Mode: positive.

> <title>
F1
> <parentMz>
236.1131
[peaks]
#1 x=101.0600 y=8 (C5H9O2+ loss of C4H9NO4)
#2 x=157.9095 y=4
#3 x=159.0654 y=100 (C7H11O4+ loss of C2H7NO2)
#4 x=180.1102 y=5
#5 x=190.1335 y=4
#6 x=204.1022 y=6
#7 x=218.1996 y=8
#8 x=218.8073 y=4
#9 x=219.0478 y=17
#10 x=221.9749 y=6
Interpretation: Tentatively triacetin, CC(=O)OCC(COC(C)=O)OC(C)=O or a related isomer (C9H14O6, [M+NH4]+). Retention 1149 s.
Structure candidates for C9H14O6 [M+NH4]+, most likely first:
triacetin, CC(=O)OCC(COC(C)=O)OC(C)=O (38%)
1,1-diacetyloxypropan-2-yl acetate, CC(=O)OC(C)C(OC(C)=O)OC(C)=O (8%)
something else (54%)

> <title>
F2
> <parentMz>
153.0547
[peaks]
#1 x=55.0182 y=3
#2 x=55.0545 y=4
#3 x=59.0495 y=3
#4 x=65.0388 y=9 (C5H5+ loss of C3H4O3)
#5 x=67.0544 y=6 (C5H7+ loss of C3H2O3)
#6 x=69.0699 y=9 (C5H9+ loss of C3O3)
#7 x=71.0493 y=4 (C4H7O+ loss of C4H2O2)
#8 x=79.0543 y=13 (C6H7+ loss of C2H2O3)
#9 x=81.0699 y=13 (C6H9+ loss of C2O3)
#10 x=83.0493 y=10 (C5H7O+ loss of C3H2O2)
#11 x=83.0856 y=3
#12 x=91.0543 y=4
#13 x=93.0336 y=12 (C6H5O+ loss of C2H4O2)
#14 x=93.0700 y=32
#15 x=95.0492 y=11 (C6H7O+ loss of C2H2O2)
#16 x=95.0856 y=20
#17 x=97.0286 y=12 (C5H5O2+ loss of C3H4O)
#18 x=97.0650 y=27 (C6H9O+ loss of C2O2)
#19 x=107.0494 y=3
#20 x=107.0857 y=35
#21 x=109.0649 y=4 (C7H9O+ loss of CO2)
#22 x=109.1013 y=30
#23 x=110.0364 y=5
#24 x=111.0442 y=100 (C6H7O2+ loss of C2H2O)
#25 x=111.0805 y=21
#26 x=117.0700 y=4
#27 x=121.0287 y=11 (C7H5O2+ loss of CH4O)
#28 x=121.1012 y=3
#29 x=125.0599 y=91 (C7H9O2+ loss of CO)
#30 x=125.0962 y=16
#31 x=135.0806 y=20
#32 x=135.1170 y=39
#33 x=153.0548 y=81 (precursor)
Interpretation: Likely formula C8H8O3 ([M+H]+, ion C8H9O3+). Retention 1149 s.

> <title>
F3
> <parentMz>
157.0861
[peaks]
#1 x=55.0546 y=29 (C4H7+ loss of C4H6O3)
#2 x=57.0339 y=7 (C3H5O+ loss of C5H8O2)
#3 x=57.0702 y=8 (C4H9+ loss of C4H4O3)
#4 x=59.0495 y=5 (C3H7O+ loss of C5H6O2)
#5 x=67.0544 y=10 (C5H7+ loss of C3H6O3)
#6 x=69.0336 y=3
#7 x=69.0700 y=100 (C5H9+ loss of C3H4O3)
#8 x=71.0493 y=7 (C4H7O+ loss of C4H6O2)
#9 x=73.0649 y=4
#10 x=79.0543 y=16 (C6H7+ loss of C2H6O3)
#11 x=81.0700 y=36 (C6H9+ loss of C2H4O3)
#12 x=83.0129 y=5 (C4H3O2+ loss of C4H10O)
#13 x=83.0492 y=17 (C5H7O+ loss of C3H6O2)
#14 x=83.0856 y=29 (C6H11+ loss of C2H2O3)
#15 x=85.0650 y=6 (C5H9O+ loss of C3H4O2)
#16 x=87.0443 y=5 (C4H7O2+ loss of C4H6O)
#17 x=93.0700 y=47 (C7H9+ loss of CH2O2 + H2O)
#18 x=95.0856 y=34 (C7H11+ loss of CH2O3)
#19 x=97.0649 y=57 (C6H9O+ loss of C2H4O2)
#20 x=97.1013 y=67
#21 x=99.0443 y=4 (C5H7O2+ loss of C3H6O)
#22 x=99.0805 y=8 (C6H11O+ loss of C2H2O2)
#23 x=101.0235 y=5 (C4H5O3+ loss of C4H8)
#24 x=101.0599 y=6 (C5H9O2+ loss of C3H4O)
#25 x=111.0442 y=5 (C6H7O2+ loss of C2H6O)
#26 x=111.0806 y=51 (C7H11O+ loss of CH2O2)
#27 x=111.1170 y=44
#28 x=115.0757 y=3
#29 x=121.0650 y=6 (C8H9O+ loss of 2 H2O)
#30 x=121.1013 y=59
#31 x=125.0964 y=5
#32 x=129.0912 y=7 (C7H13O2+ loss of CO)
#33 x=139.0756 y=61 (C8H11O2+ loss of H2O)
#34 x=139.1119 y=88
#35 x=143.0342 y=5
#36 x=157.0856 y=22 (precursor)
Interpretation: Likely formula C8H12O3 ([M+H]+, ion C8H13O3+). Retention 1150 s.

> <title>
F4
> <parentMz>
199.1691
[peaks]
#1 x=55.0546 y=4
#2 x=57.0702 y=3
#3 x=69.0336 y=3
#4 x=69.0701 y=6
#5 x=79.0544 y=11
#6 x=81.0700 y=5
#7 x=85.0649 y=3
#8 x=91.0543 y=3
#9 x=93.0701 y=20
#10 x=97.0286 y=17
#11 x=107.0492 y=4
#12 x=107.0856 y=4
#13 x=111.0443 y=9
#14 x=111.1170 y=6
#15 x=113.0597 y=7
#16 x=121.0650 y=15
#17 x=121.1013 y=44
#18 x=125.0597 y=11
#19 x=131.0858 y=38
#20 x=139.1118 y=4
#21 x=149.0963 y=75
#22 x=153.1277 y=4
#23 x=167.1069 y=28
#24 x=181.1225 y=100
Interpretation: Likely formula C12H22O2 ([M+H]+, ion C12H23O2+). Some main peaks are unassigned, so the spectrum may be mixed. Retention 1151 s.

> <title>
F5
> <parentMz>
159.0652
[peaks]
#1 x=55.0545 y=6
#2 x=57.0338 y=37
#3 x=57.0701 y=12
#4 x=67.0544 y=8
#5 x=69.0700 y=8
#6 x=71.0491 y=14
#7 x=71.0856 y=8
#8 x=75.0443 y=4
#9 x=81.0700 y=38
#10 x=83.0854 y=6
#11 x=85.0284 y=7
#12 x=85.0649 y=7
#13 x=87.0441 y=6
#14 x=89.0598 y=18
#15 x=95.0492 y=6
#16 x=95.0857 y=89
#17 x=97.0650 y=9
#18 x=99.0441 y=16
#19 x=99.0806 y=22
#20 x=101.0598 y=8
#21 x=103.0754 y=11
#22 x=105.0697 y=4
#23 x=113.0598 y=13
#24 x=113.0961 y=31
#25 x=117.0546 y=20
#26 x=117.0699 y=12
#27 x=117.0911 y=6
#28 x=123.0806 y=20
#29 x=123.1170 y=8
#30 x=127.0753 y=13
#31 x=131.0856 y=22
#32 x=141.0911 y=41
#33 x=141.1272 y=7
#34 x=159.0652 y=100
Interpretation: Likely formula C7H10O4 ([M+H]+, ion C7H11O4+). Retention 1159 s.

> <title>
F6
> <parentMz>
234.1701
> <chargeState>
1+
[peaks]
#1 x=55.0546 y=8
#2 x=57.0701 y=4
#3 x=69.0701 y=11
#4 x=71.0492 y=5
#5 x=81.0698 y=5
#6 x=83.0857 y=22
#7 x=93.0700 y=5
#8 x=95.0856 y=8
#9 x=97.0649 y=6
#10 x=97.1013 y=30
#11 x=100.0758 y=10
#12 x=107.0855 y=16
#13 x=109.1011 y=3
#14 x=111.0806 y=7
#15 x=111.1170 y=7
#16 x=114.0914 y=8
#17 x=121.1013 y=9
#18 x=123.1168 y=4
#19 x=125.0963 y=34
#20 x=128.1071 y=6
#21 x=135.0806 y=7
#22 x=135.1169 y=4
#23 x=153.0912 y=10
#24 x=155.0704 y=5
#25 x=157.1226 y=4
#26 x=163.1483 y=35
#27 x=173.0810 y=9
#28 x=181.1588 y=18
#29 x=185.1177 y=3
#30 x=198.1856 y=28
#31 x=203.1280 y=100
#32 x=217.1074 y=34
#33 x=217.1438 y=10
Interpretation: Losses from the precursor: CH5N to 203.1280. By mass alone: 128.1071 C7H14NO+, 114.0914 C6H12NO+, 111.1170 C8H15+, 100.0758 C5H10NO+, 97.1013 C7H13+, 83.0857 C6H11+, 69.0701 C5H9+, 55.0546 C4H7+. Formula: undetermined. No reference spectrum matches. Retention 1159 s.

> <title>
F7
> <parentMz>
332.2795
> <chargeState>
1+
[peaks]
#1 x=69.0701 y=6 (C5H9+)
#2 x=83.0857 y=9 (C6H11+)
#3 x=93.0700 y=4 (C7H9+)
#4 x=95.0856 y=17 (C7H11+)
#5 x=107.0857 y=18 (C8H11+)
#6 x=109.1013 y=11 (C8H13+)
#7 x=116.9311 y=3
#8 x=121.1013 y=19
#9 x=125.0963 y=11 (C8H13O+)
#10 x=130.0733 y=3
#11 x=135.1169 y=100 (C10H15+ loss of C8H23NO4)
#12 x=137.0340 y=3
#13 x=149.1326 y=8 (C11H17+ loss of C7H21NO4)
#14 x=153.1274 y=10 (C10H17O+ loss of C8H21NO3)
#15 x=167.1437 y=6 (C11H19O+ loss of C7H19NO3)
#16 x=169.1225 y=5 (C10H17O2+ loss of C8H21NO2)
#17 x=191.1795 y=63
#18 x=209.1904 y=15
#19 x=251.1282 y=4
#20 x=253.2165 y=11 (C16H29O2+ loss of C2H9NO2)
#21 x=265.1794 y=4
#22 x=279.2315 y=6 (C18H31O2+ loss of 2 H2O + NH3)
#23 x=304.1755 y=5
Interpretation: Likely formula C18H34O4 ([M+NH4]+, ion C18H38NO4+). Retention 1162 s.
Structure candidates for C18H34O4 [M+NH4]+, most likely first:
CC(C)CC(C)(C#CC(C)(CC(C)C)OCCO)OCCO (49%)
2-(2-hydroxyethoxy)ethyl (Z)-tetradec-9-enoate, CCCCC=CCCCCCCCC(=O)OCCOCCO (4%)
something else (47%)

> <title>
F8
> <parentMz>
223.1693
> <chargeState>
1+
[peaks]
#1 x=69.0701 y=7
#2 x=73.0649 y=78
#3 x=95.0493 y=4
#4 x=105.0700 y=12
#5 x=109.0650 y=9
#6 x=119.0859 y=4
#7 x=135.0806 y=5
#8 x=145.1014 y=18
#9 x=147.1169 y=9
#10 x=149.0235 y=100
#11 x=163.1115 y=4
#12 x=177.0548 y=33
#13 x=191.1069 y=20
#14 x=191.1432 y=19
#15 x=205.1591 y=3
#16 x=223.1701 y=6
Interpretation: Likely formula C14H22O2 ([M+H]+, ion C14H23O2+). Some main peaks are unassigned, so the spectrum may be mixed. Retention 1163 s.

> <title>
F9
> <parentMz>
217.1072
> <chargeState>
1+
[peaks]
#1 x=55.0545 y=9 (C4H7+ loss of C6H10O5)
#2 x=57.0702 y=4 (C4H9+ loss of C6H8O5)
#3 x=67.0543 y=5 (C5H7+ loss of C5H10O5)
#4 x=69.0700 y=31 (C5H9+ loss of C5H8O5)
#5 x=79.0544 y=4
#6 x=81.0700 y=4 (C6H9+ loss of C4H8O5)
#7 x=83.0491 y=8 (C5H7O+ loss of C5H10O4)
#8 x=83.0855 y=12 (C6H11+ loss of C4H6O5)
#9 x=89.0598 y=17 (C4H9O2+ loss of C6H8O3)
#10 x=93.0700 y=5 (C7H9+ loss of C3H8O5)
#11 x=97.1013 y=33 (C7H13+ loss of C3H4O5)
#12 x=101.0597 y=9 (C5H9O2+ loss of C5H8O3)
#13 x=105.0700 y=3
#14 x=107.0856 y=14 (C8H11+ loss of C2H6O5)
#15 x=111.0442 y=38 (C6H7O2+ loss of C4H10O3)
#16 x=111.0807 y=3
#17 x=111.1169 y=53 (C8H15+ loss of C2H2O5)
#18 x=121.1013 y=7
#19 x=125.0962 y=68 (C8H13O+ loss of C2H4O4)
#20 x=129.0547 y=21 (C6H9O3+ loss of C4H8O2)
#21 x=129.0699 y=5
#22 x=129.1275 y=7 (C8H17O+ loss of C2O4)
#23 x=135.0805 y=14 (C9H11O+ loss of CH6O4)
#24 x=139.1119 y=6 (C9H15O+ loss of CH2O4)
#25 x=147.0653 y=4 (C6H11O4+ loss of C4H6O)
#26 x=147.1169 y=3
#27 x=153.0910 y=14 (C9H13O2+ loss of CH2O2 + H2O)
#28 x=155.0704 y=76 (C8H11O3+ loss of C2H6O2)
#29 x=157.1226 y=9
#30 x=171.1017 y=5 (C9H15O3+ loss of CH2O2)
#31 x=173.0810 y=92 (C8H13O4+ loss of C2H4O)
#32 x=175.1118 y=3
#33 x=182.1258 y=4
#34 x=199.0968 y=9 (C10H15O4+ loss of H2O)
#35 x=203.1279 y=73
#36 x=217.1072 y=100 (precursor)
Interpretation: Likely formula C10H16O5 ([M+H]+, ion C10H17O5+). Retention 1164 s.
Structure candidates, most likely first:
Lactone G (AA-DEG), O=C1CCCCC(=O)OCCOCCO1 as [M+H]+ (12%)
bis(2-hydroxyethyl) hexanedioate, O=C(CCCCC(=O)OCCO)OCCO as [M+H-H2O]+ (5%)
6-[2-(2-hydroxyethoxy)ethoxy]-6-oxohexanoic acid, O=C(O)CCCCC(=O)OCCOCCO as [M+H-H2O]+ (4%)
something else (79%)

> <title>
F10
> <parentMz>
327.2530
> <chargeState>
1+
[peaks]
#1 x=67.0545 y=12 (C5H7+)
#2 x=71.0492 y=7 (C4H7O+)
#3 x=71.0857 y=14 (C5H11+)
#4 x=81.0700 y=18 (C6H9+)
#5 x=83.0855 y=10 (C6H11+)
#6 x=91.0543 y=8 (C7H7+)
#7 x=93.0701 y=16 (C7H9+)
#8 x=95.0856 y=22 (C7H11+)
#9 x=97.0650 y=9 (C6H9O+)
#10 x=98.9843 y=100
#11 x=99.0805 y=12 (C6H11O+)
#12 x=107.0858 y=7 (C8H11+)
#13 x=109.0650 y=7 (C7H9O+)
#14 x=109.1013 y=24 (C8H13+)
#15 x=113.0962 y=7 (C7H13O+)
#16 x=119.0857 y=11 (C9H11+)
#17 x=121.1015 y=15
#18 x=123.0805 y=10 (C8H11O+)
#19 x=123.1170 y=12 (C9H15+)
#20 x=129.0546 y=43 (C6H9O3+ loss of C13H26O)
#21 x=131.0858 y=7 (C10H11+ loss of C9H24O4)
#22 x=133.1012 y=17 (C10H13+ loss of C9H22O4)
#23 x=135.1170 y=14 (C10H15+ loss of C9H20O4)
#24 x=147.1171 y=9 (C11H15+ loss of C8H20O4)
#25 x=172.9230 y=7
#26 x=174.9922 y=36
#27 x=175.1125 y=10 (C12H15O+ loss of C7H20O3)
#28 x=211.0882 y=9
#29 x=217.1957 y=15 (C16H25+ loss of C3H10O4)
#30 x=225.2215 y=26 (C15H29O+ loss of C4H6O3)
#31 x=273.1843 y=10
#32 x=277.2167 y=12 (C18H29O2+ loss of CH6O2)
#33 x=291.1955 y=17
#34 x=295.2270 y=7 (C18H31O3+ loss of CH4O)
#35 x=309.2412 y=10
#36 x=327.2529 y=49 (precursor)
Interpretation: Likely formula C19H34O4 ([M+H]+, ion C19H35O4+). Retention 1165 s.

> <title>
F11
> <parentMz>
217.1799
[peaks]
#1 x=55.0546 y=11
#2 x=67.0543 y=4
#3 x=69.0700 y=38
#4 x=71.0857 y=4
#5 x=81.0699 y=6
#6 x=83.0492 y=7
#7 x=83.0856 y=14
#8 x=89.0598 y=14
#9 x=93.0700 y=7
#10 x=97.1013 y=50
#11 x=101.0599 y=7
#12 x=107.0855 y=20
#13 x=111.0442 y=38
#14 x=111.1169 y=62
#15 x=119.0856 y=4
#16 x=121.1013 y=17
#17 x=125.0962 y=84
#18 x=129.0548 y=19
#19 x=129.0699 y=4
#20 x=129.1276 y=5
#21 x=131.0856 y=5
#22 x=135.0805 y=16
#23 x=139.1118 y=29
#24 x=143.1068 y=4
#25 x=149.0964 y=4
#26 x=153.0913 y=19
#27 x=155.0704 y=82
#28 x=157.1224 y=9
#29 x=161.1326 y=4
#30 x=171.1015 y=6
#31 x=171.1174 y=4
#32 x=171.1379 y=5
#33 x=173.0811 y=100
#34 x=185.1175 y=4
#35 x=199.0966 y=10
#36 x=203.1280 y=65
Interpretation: Likely formula C12H24O3 ([M+H]+, ion C12H25O3+). Retention 1168 s.

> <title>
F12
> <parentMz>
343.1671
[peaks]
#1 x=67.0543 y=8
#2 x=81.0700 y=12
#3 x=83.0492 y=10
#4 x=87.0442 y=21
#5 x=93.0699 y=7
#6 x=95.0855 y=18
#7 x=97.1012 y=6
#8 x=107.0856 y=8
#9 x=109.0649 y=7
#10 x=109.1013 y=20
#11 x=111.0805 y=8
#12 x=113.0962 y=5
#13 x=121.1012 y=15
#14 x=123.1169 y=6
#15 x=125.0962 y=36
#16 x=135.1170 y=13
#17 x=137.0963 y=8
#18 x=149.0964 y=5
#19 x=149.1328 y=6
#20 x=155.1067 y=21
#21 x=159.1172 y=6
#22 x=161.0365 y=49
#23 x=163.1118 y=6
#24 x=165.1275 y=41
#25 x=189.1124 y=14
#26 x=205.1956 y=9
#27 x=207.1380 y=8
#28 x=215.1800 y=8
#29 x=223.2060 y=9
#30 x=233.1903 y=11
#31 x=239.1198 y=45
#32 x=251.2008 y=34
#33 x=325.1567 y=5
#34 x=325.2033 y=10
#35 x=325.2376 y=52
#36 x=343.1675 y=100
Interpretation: Losses from the precursor: H2O to 325.1567. By mass alone: 165.1275 C11H17O+, 163.1118 C11H15O+, 159.1172 C12H15+, 155.1067 C9H15O2+, 149.1328 C11H17+, 149.0964 C10H13O+, 137.0963 C9H13O+, 135.1170 C10H15+, 125.0962 C8H13O+, 123.1169 C9H15+, 113.0962 C7H13O+, 111.0805 C7H11O+, 109.1013 C8H13+, 109.0649 C7H9O+, 107.0856 C8H11+, 97.1012 C7H13+, 95.0855 C7H11+, 93.0699 C7H9+, 87.0442 C4H7O2+, 83.0492 C5H7O+, 81.0700 C6H9+, 67.0543 C5H7+. Formula: undetermined. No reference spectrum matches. Retention 1168 s.

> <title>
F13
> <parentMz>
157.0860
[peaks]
#1 x=55.0182 y=4 (C3H3O+ loss of C5H10O2)
#2 x=55.0546 y=25 (C4H7+ loss of C4H6O3)
#3 x=57.0338 y=5 (C3H5O+ loss of C5H8O2)
#4 x=57.0702 y=9 (C4H9+ loss of C4H4O3)
#5 x=59.0495 y=4 (C3H7O+ loss of C5H6O2)
#6 x=67.0544 y=8 (C5H7+ loss of C3H6O3)
#7 x=69.0337 y=4 (C4H5O+ loss of C4H8O2)
#8 x=69.0700 y=100 (C5H9+ loss of C3H4O3)
#9 x=71.0492 y=7 (C4H7O+ loss of C4H6O2)
#10 x=71.0857 y=3
#11 x=73.0650 y=4 (C4H9O+ loss of C4H4O2)
#12 x=79.0543 y=18 (C6H7+ loss of C2H6O3)
#13 x=81.0700 y=29 (C6H9+ loss of C2H4O3)
#14 x=83.0129 y=5 (C4H3O2+ loss of C4H10O)
#15 x=83.0492 y=13 (C5H7O+ loss of C3H6O2)
#16 x=83.0856 y=27 (C6H11+ loss of C2H2O3)
#17 x=85.0649 y=4
#18 x=93.0700 y=42 (C7H9+ loss of CH2O2 + H2O)
#19 x=95.0492 y=4
#20 x=95.0856 y=29 (C7H11+ loss of CH2O3)
#21 x=97.0649 y=48 (C6H9O+ loss of C2H4O2)
#22 x=97.1013 y=61
#23 x=99.0805 y=8 (C6H11O+ loss of C2H2O2)
#24 x=101.0234 y=5 (C4H5O3+ loss of C4H8)
#25 x=101.0599 y=6 (C5H9O2+ loss of C3H4O)
#26 x=111.0442 y=6 (C6H7O2+ loss of C2H6O)
#27 x=111.0805 y=45 (C7H11O+ loss of CH2O2)
#28 x=111.1170 y=46
#29 x=115.0756 y=3
#30 x=121.1013 y=52
#31 x=129.0702 y=4
#32 x=129.0912 y=5 (C7H13O2+ loss of CO)
#33 x=139.0756 y=61 (C8H11O2+ loss of H2O)
#34 x=139.1119 y=91
#35 x=143.0342 y=5
#36 x=157.0856 y=19 (precursor)
Interpretation: Likely formula C8H12O3 ([M+H]+, ion C8H13O3+). Retention 1174 s.

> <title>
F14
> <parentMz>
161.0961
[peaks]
#1 x=57.0338 y=1 (C3H5O+ loss of C8H8)
#2 x=59.0495 y=1 (C3H7O+ loss of C8H6)
#3 x=69.0700 y=1 (C5H9+ loss of C6H4O)
#4 x=72.0848 y=1
#5 x=83.0856 y=1
#6 x=87.0441 y=6
#7 x=91.0543 y=1 (C7H7+ loss of C4H6O)
#8 x=101.0598 y=11
#9 x=105.0700 y=4 (C8H9+ loss of C3H4O)
#10 x=115.0753 y=1
#11 x=117.0698 y=1 (C9H9+ loss of C2H4O)
#12 x=119.0858 y=3 (C9H11+ loss of C2H2O)
#13 x=121.0649 y=1 (C8H9O+ loss of C3H4)
#14 x=125.0595 y=1
#15 x=129.0547 y=8
#16 x=133.0649 y=10 (C9H9O+ loss of C2H4)
#17 x=133.1013 y=6 (C10H13+ loss of CO)
#18 x=135.8806 y=1
#19 x=143.0855 y=3 (C11H11+ loss of H2O)
#20 x=144.1102 y=1
#21 x=146.0729 y=2 (C10H10O+•)
#22 x=153.8630 y=1
#23 x=161.0963 y=100 (precursor)
Interpretation: The ion is C11H13O+. Retention 1175 s.

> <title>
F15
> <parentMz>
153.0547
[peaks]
#1 x=65.0388 y=7 (C5H5+ loss of C3H4O3)
#2 x=67.0543 y=7 (C5H7+ loss of C3H2O3)
#3 x=69.0700 y=6 (C5H9+ loss of C3O3)
#4 x=71.0493 y=5 (C4H7O+ loss of C4H2O2)
#5 x=79.0543 y=7 (C6H7+ loss of C2H2O3)
#6 x=81.0700 y=8 (C6H9+ loss of C2O3)
#7 x=83.0492 y=9 (C5H7O+ loss of C3H2O2)
#8 x=91.0544 y=3
#9 x=93.0337 y=11 (C6H5O+ loss of C2H4O2)
#10 x=93.0700 y=24
#11 x=95.0493 y=7 (C6H7O+ loss of C2H2O2)
#12 x=95.0855 y=14
#13 x=97.0287 y=8 (C5H5O2+ loss of C3H4O)
#14 x=97.0649 y=18 (C6H9O+ loss of C2O2)
#15 x=107.0856 y=32
#16 x=109.0650 y=4 (C7H9O+ loss of CO2)
#17 x=109.1013 y=32
#18 x=110.0363 y=5
#19 x=111.0442 y=100 (C6H7O2+ loss of C2H2O)
#20 x=111.0805 y=16
#21 x=121.0285 y=12 (C7H5O2+ loss of CH4O)
#22 x=125.0598 y=85 (C7H9O2+ loss of CO)
#23 x=125.0963 y=12
#24 x=135.0442 y=6 (C8H7O2+ loss of H2O)
#25 x=135.0806 y=16
#26 x=135.1170 y=33
#27 x=153.0548 y=73 (precursor)
Interpretation: Likely formula C8H8O3 ([M+H]+, ion C8H9O3+). Retention 1175 s.

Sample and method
Listed for the study as a whole: Synechococcus, environmental samples
Instrument: Q Exactive HF
Preparation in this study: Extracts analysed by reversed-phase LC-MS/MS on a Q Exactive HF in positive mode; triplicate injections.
This injection: method: positive mode LC-MS/MS, Q Exactive HF; material: algae extract
Dataset: DOM Interlab-LCMS 2021 - Lab24
Repository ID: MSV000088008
